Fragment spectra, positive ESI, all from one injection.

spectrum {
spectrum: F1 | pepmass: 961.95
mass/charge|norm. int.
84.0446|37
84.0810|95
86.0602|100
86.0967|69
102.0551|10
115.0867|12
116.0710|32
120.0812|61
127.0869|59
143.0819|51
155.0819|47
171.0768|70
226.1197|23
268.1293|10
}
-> Small ions: 171.0768 C7H11N2O3+, 155.0819 C7H11N2O2+, 143.0819 C6H11N2O2+, 127.0869 C6H11N2O+, 120.0812 C8H10N+, 116.0710 C5H10NO2+, 115.0867 C5H11N2O+, 102.0551 C4H8NO2+, 86.0967 C5H12N+, 86.0602 C4H8NO+, 84.0810 C5H10N+, 84.0446 C4H6NO+. Often a marker: 120.0812 (phenylalanine immonium), 86.0967 (leucine or isoleucine immonium), 84.0810 (lysine or pipecolate immonium); isomers are possible. Elutes at 6.6 min.

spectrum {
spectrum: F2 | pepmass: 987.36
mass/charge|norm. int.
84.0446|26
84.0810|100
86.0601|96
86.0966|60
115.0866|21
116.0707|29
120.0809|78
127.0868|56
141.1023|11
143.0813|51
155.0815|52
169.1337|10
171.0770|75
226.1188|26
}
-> Small ions: 171.0770 C7H11N2O3+, 169.1337 C9H17N2O+, 155.0815 C7H11N2O2+, 143.0813 C6H11N2O2+, 141.1023 C7H13N2O+, 127.0868 C6H11N2O+, 120.0809 C8H10N+, 116.0707 C5H10NO2+, 115.0866 C5H11N2O+, 86.0966 C5H12N+, 86.0601 C4H8NO+, 84.0810 C5H10N+, 84.0446 C4H6NO+. Often a marker: 120.0809 (phenylalanine immonium), 86.0966 (leucine or isoleucine immonium), 84.0810 (lysine or pipecolate immonium); isomers are possible. Elutes at 6.6 min.

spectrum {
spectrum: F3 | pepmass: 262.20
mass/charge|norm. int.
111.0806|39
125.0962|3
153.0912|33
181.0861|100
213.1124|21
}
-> No annotation. Elutes at 6.6 min.

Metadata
Source given for the study: environmental samples
Mass spectrometer: Q Exactive
Preparation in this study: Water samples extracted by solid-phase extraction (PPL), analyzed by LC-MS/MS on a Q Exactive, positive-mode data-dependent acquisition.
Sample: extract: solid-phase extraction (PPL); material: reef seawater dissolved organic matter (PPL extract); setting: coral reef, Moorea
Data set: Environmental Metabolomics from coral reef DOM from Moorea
